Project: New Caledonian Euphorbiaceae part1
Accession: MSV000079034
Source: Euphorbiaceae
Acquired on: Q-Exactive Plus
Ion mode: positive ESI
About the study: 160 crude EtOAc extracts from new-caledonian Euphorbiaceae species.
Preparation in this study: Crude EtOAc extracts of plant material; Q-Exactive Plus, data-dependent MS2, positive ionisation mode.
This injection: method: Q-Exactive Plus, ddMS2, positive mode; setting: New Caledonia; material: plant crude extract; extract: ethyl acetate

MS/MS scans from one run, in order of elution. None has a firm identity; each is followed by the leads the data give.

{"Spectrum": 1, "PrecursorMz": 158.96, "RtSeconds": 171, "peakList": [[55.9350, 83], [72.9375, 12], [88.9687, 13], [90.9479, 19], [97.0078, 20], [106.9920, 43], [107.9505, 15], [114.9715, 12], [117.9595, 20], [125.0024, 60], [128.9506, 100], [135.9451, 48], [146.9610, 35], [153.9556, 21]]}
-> Likely inorganic or metal-containing ion.

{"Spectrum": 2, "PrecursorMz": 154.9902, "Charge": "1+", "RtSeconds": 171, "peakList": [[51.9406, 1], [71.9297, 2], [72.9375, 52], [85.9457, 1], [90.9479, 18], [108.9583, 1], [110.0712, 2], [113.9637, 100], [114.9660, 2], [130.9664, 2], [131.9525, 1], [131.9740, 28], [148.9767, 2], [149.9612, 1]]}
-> Likely inorganic or metal-containing ion.

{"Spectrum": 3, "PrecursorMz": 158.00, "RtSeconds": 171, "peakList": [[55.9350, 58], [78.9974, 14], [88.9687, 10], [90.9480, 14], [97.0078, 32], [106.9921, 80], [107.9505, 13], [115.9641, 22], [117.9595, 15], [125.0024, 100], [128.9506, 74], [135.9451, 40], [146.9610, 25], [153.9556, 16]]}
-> Likely inorganic or metal-containing ion.

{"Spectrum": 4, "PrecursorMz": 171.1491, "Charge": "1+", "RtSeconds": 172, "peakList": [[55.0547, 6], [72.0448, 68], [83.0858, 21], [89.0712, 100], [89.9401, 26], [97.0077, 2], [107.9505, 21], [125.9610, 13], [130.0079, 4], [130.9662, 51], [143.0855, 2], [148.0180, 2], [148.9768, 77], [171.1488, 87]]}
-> Fragments with one fitting formula: 89.0712 C3H9N2O+, 83.0858 C6H11+, 72.0448 C3H6NO+, 55.0547 C4H7+. Formula: undetermined. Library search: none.

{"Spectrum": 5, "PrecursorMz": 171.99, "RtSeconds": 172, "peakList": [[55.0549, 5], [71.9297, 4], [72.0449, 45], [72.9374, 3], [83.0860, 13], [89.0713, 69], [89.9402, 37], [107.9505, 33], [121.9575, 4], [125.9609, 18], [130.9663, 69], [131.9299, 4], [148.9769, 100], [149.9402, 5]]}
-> Likely inorganic or metal-containing ion.

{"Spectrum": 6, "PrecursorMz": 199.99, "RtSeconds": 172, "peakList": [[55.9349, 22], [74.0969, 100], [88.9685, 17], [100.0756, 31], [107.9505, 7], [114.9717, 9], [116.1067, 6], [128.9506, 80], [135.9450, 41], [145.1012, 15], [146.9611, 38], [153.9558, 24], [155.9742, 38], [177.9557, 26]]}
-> Probably not a sample metabolite as such: iron adduct ion, FeC4H13O3Cl+.

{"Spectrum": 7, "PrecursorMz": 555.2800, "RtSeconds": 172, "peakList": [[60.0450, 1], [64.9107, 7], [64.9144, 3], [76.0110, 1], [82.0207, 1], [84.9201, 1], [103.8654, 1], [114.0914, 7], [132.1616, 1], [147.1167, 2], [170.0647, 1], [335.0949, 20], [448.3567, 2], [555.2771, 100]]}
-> Fragments with one fitting formula: 147.1167 C11H15+, 114.0914 C6H12NO+, 60.0450 C2H6NO+. Formula: undetermined. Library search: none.

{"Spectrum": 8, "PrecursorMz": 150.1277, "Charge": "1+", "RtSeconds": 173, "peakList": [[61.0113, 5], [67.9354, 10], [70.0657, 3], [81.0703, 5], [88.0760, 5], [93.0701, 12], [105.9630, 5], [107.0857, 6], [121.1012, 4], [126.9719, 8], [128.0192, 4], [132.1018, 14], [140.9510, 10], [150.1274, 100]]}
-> Fragments with one fitting formula: 107.0857 C8H11+, 93.0701 C7H9+, 81.0703 C6H9+, 70.0657 C4H8N+. Formula: undetermined. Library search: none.

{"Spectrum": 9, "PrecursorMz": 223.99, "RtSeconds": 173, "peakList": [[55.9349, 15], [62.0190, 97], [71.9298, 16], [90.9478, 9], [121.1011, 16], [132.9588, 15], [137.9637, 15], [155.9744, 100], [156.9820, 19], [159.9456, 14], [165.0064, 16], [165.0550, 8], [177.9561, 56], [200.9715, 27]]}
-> Likely inorganic or metal-containing ion.

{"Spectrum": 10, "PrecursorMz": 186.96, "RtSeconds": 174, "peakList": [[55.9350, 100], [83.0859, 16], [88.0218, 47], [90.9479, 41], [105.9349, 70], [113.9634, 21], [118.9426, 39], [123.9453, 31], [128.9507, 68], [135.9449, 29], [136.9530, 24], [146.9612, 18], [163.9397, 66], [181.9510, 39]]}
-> Likely inorganic or metal-containing ion.

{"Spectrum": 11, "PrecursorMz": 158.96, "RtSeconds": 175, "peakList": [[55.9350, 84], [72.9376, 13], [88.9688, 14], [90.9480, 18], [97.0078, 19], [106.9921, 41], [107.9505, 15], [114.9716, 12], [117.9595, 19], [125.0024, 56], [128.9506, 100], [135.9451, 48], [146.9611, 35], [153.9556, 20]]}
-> Likely inorganic or metal-containing ion.

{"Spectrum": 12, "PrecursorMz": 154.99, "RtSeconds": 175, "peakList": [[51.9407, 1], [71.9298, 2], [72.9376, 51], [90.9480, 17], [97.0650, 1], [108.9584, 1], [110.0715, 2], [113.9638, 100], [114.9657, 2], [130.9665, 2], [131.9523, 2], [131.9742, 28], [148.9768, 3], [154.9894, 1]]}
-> Likely inorganic or metal-containing ion.

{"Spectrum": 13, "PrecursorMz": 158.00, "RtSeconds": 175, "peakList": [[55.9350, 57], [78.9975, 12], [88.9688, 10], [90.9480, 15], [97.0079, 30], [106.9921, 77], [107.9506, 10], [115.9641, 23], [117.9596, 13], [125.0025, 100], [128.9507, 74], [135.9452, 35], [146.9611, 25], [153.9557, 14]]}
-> Likely inorganic or metal-containing ion.

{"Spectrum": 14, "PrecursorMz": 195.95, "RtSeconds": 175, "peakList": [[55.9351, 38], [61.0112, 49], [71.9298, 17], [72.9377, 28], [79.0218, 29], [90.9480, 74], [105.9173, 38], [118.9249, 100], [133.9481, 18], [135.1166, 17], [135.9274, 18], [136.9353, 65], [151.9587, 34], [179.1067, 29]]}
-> Likely inorganic or metal-containing ion.

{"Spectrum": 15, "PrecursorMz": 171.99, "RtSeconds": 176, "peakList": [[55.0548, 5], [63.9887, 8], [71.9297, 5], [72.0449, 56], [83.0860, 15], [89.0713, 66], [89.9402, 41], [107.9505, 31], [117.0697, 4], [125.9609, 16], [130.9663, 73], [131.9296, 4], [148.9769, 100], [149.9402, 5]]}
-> Likely inorganic or metal-containing ion.
